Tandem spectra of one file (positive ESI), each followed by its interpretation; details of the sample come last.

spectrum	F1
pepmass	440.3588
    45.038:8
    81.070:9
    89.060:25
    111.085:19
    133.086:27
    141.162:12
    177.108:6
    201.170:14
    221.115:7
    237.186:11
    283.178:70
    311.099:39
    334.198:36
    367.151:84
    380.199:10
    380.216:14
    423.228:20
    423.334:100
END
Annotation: Tentatively CCCCCCCCCCOCCOCCOCCOCCOCCOCCO or a related isomer (C22H46O7, [M+NH4]+). Eluted at 7.2 min.

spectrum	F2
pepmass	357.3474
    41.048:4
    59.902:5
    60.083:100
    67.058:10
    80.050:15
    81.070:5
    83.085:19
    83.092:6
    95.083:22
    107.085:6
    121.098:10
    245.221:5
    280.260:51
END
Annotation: Ion formula probably C21H45N2O2+. Much of the strong signal is not assigned to this ion. Eluted at 7.1 min.

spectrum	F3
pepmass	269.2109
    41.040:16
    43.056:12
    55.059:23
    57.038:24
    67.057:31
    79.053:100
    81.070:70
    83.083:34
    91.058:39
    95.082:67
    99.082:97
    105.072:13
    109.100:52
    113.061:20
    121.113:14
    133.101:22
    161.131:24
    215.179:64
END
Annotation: Tentatively the lipid FA 16:2;O (C16H28O3, [M+H]+). Eluted at 7.0 min.
Annotated peaks: 215.179 C16H23+ | 133.101 C10H13+ | 113.061 C6H9O2+ | 99.082 C6H11O+ | 81.070 C6H9+ | 79.053 C6H7+ | 43.056 C3H7+ | 41.040 C3H5+

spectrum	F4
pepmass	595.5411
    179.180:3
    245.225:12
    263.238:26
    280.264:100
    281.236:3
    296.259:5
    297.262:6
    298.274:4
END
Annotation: Ion formula probably C36H71N2O4+. Eluted at 6.8 min.
Annotated peaks: 298.274 C18H36NO2+ | 296.259 C18H34NO2+ | 280.264 C18H34NO+ | 263.238 C18H31O+ | 245.225 C18H29+

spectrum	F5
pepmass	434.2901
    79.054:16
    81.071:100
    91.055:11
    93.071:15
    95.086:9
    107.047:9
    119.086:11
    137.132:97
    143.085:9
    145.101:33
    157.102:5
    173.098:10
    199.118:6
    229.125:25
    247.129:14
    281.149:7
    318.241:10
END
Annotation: Ion formula probably C25H40NO5+. Eluted at 7.1 min.
Annotated peaks: 229.125 C15H17O2+ | 157.102 C12H13+ | 145.101 C11H13+ | 143.085 C11H11+ | 137.132 C10H17+ | 119.086 C9H11+ | 95.086 C7H11+ | 93.071 C7H9+ | 91.055 C7H7+ | 81.071 C6H9+ | 79.054 C6H7+

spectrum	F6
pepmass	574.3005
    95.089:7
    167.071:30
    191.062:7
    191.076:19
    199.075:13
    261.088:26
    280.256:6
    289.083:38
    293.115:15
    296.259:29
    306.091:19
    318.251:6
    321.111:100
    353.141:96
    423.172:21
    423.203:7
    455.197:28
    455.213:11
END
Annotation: The ion is C31H44NO9+. Likely class: 2-arylbenzofuran flavonoids. Eluted at 6.9 min.
Annotated peaks: 423.203 C22H31O8+ | 353.141 C21H21O5+ | 306.091 C22H12NO+ | 296.259 C18H34NO2+ | 293.115 C19H17O3+ | 199.075 C13H11O2+ | 167.071 C9H11O3+

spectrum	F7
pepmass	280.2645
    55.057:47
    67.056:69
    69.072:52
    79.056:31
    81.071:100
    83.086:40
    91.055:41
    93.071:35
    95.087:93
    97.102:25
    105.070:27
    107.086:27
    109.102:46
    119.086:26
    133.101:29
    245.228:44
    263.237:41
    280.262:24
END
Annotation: The ion is C18H34NO+. Likely class: Fatty Acyls. Eluted at 6.8 min.
Annotated peaks: 280.262 precursor | 263.237 C18H31O+ | 245.228 C18H29+ | 133.101 C10H13+ | 119.086 C9H11+ | 109.102 C8H13+ | 107.086 C8H11+ | 105.070 C8H9+ | 97.102 C7H13+ | 95.087 C7H11+ | 93.071 C7H9+ | 91.055 C7H7+ | 83.086 C6H11+ | 81.071 C6H9+ | 79.056 C6H7+

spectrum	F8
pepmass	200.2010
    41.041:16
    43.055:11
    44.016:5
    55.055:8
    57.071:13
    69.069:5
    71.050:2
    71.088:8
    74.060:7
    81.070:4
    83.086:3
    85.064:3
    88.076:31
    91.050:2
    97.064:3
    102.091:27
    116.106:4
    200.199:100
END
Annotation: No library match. No confident formula. Small ions: 88.076 C4H10NO+, 83.086 C6H11+, 74.060 C3H8NO+, 71.050 C4H7O+, 69.069 C5H9+, 57.071 C4H9+, 55.055 C4H7+, 43.055 C3H7+. Eluted at 7.1 min.

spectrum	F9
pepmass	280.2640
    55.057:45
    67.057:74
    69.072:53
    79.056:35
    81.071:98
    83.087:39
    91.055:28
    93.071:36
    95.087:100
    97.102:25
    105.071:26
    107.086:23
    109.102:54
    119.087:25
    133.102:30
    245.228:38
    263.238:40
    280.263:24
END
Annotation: The ion is C18H34NO+. Likely class: Fatty Acyls. Eluted at 6.8 min.
Annotated peaks: 280.263 precursor | 263.238 C18H31O+ | 245.228 C18H29+ | 133.102 C10H13+ | 119.087 C9H11+ | 109.102 C8H13+ | 107.086 C8H11+ | 105.071 C8H9+ | 97.102 C7H13+ | 95.087 C7H11+ | 93.071 C7H9+ | 91.055 C7H7+ | 83.087 C6H11+ | 81.071 C6H9+

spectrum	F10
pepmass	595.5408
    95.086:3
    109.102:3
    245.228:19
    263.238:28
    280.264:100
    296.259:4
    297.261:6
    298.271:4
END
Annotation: Ion formula probably C36H71N2O4+. Eluted at 7.1 min.
Annotated peaks: 297.261 C22H33+ | 296.259 C18H34NO2+ | 280.264 C18H34NO+ | 263.238 C18H31O+ | 245.228 C18H29+

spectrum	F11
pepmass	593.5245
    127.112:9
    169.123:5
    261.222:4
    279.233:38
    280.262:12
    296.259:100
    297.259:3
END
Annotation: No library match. Tentative formulas, best first: C36H69N2O4+ (score 0.44, explains 98%). Eluted at 7.0 min.

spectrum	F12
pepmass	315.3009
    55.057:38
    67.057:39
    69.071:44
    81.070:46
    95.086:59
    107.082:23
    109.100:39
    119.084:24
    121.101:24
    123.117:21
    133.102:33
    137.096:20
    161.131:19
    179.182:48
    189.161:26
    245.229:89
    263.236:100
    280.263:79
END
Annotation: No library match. Tentative formulas, best first: C18H39N2O2+ (score 0.14, explains 64%). Mass differences fit H2O + NH3 to 280.263. Small ions: 123.117 C9H15+, 95.086 C7H11+, 81.070 C6H9+, 69.071 C5H9+. Eluted at 7.1 min.

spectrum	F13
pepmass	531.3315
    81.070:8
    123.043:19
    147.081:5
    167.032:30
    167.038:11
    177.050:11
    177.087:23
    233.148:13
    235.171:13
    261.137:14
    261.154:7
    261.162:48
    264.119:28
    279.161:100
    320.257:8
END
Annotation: Ion formula probably C31H47O7+. This scan alone may not settle the call. Eluted at 6.9 min.
Annotated peaks: 279.161 C16H23O4+ | 261.162 C20H21+ | 235.171 C15H23O2+ | 147.081 C10H11O+ | 123.043 C7H7O2+ | 81.070 C6H9+

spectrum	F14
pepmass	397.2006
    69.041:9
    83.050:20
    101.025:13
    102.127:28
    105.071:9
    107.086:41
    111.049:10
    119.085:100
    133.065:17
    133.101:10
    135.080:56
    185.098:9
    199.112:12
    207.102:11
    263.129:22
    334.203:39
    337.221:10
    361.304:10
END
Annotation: The ion is C24H29O5+. This scan alone may not settle the call. Eluted at 7.0 min.
Annotated peaks: 263.129 C15H19O4+ | 207.102 C12H15O3+ | 199.112 C14H15O+ | 185.098 C13H13O+ | 135.080 C9H11O+ | 133.101 C10H13+ | 133.065 C9H9O+ | 119.085 C9H11+ | 107.086 C8H11+ | 105.071 C8H9+ | 83.050 C5H7O+

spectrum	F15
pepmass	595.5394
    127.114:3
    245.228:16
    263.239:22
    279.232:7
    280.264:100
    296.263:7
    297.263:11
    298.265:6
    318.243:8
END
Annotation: Ion formula probably C36H71N2O4+. Eluted at 7.0 min.
Annotated peaks: 318.243 C20H32NO2+ | 280.264 C18H34NO+ | 279.232 C18H31O2+ | 263.239 C18H31O+ | 245.228 C18H29+

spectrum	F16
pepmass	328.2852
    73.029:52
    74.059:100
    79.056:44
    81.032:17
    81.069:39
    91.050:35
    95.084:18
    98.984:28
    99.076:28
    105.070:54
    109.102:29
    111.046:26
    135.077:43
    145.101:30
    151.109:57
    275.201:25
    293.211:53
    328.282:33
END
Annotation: Ion formula probably C19H38NO3+. Eluted at 7.0 min.
Annotated peaks: 328.282 precursor | 145.101 C11H13+ | 109.102 C8H13+ | 105.070 C8H9+ | 81.069 C6H9+ | 79.056 C6H7+ | 74.059 C3H8NO+ | 73.029 C3H5O2+

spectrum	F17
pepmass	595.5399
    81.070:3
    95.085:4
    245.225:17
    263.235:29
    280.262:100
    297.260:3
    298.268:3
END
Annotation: Ion formula probably C36H71N2O4+. Eluted at 6.8 min.
Annotated peaks: 280.262 C18H34NO+

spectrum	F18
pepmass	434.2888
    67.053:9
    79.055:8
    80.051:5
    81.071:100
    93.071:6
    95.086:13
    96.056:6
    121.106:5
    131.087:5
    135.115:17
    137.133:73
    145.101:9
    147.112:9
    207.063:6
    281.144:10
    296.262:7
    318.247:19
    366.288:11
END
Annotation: Ion formula probably C25H40NO5+. Eluted at 6.9 min.
Annotated peaks: 296.262 C18H34NO2+ | 145.101 C11H13+ | 137.133 C10H17+ | 131.087 C10H11+ | 95.086 C7H11+ | 93.071 C7H9+ | 81.071 C6H9+ | 79.055 C6H7+ | 67.053 C5H7+

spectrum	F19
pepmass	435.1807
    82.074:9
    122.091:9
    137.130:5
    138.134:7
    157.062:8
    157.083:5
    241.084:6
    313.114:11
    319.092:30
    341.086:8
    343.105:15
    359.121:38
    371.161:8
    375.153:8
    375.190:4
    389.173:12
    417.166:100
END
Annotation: Ion C26H27O6+, likely [M+H]+ of C26H26O6; structure open. This scan alone may not settle the call. Eluted at 6.9 min.
Annotated peaks: 417.166 C26H25O5+ | 389.173 C25H25O4+ | 371.161 C25H23O3+ | 241.084 C15H13O3+

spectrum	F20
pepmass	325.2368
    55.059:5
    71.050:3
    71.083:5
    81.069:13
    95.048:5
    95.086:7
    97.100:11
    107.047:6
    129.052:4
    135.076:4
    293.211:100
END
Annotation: Ion formula probably C19H33O4+. Eluted at 7.2 min.
Annotated peaks: 293.211 C18H29O3+ | 95.086 C7H11+ | 81.069 C6H9+

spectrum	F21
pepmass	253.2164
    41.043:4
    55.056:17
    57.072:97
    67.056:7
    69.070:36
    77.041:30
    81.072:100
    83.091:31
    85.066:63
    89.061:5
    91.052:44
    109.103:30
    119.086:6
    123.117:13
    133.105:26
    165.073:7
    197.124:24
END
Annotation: Ion C16H29O2+, likely [M+H]+ of C16H28O2; structure open. Much of the strong signal is not assigned to this ion. Eluted at 7.1 min.

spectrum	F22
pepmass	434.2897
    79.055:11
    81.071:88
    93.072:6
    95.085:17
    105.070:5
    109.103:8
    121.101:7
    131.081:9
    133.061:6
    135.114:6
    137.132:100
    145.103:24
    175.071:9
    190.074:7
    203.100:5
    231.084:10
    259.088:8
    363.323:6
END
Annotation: [M+NH4]+ of C25H36O5; best candidate, uncertain: manoalide, CC(=CCCC1=CCC(C2=CC(=O)OC2O)OC1O)CCC1=C(C)CCCC1(C)C. Likely class: Prenol lipids. Eluted at 7.0 min.
Annotated peaks: 137.132 C10H17+ | 121.101 C9H13+ | 109.103 C8H13+ | 105.070 C8H9+ | 95.085 C7H11+ | 81.071 C6H9+ | 79.055 C6H7+
Candidates for C25H36O5 [M+NH4]+, with the chance of each: manoalide, CC(=CCCC1=CCC(C2=CC(=O)OC2O)OC1O)CCC1=C(C)CCCC1(C)C, p=0.58 | CC(=CCCC1C=CC(C2=CC(=O)OC2O)OC1O)CCC1=C(C)CCCC1(C)C, p=0.13 | CC(=CCCC(C=O)=CCC(O)C1=CC(=O)OC1O)CCC1=C(C)CCCC1(C)C, p=0.09 | not listed, p=0.20

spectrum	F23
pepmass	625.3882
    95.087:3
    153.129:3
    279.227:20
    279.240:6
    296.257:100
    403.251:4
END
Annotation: Ion formula probably C32H58NaO10+. This ion alone may not settle the call. Eluted at 7.1 min.

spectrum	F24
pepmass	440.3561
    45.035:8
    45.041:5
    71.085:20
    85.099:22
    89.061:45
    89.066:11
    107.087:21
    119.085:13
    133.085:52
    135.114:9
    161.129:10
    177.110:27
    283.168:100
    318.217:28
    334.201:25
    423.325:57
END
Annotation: The ion is C22H50NO7+. This scan alone may not settle the call. Much of the strong signal is not assigned to this ion. Eluted at 7.1 min.

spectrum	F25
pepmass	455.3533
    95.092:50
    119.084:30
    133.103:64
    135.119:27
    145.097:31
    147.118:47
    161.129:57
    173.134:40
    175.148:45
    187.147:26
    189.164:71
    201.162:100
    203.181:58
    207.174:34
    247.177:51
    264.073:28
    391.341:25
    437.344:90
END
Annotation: The ion is C30H47O3+. Eluted at 7.1 min.

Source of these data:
Source given for the study: unidentified soil organisms
Acquired on: TripleTOF 5600
Material: soil
Method: positive mode, TripleTOF 5600
Study: Nitrogen deposition soil samples
Repository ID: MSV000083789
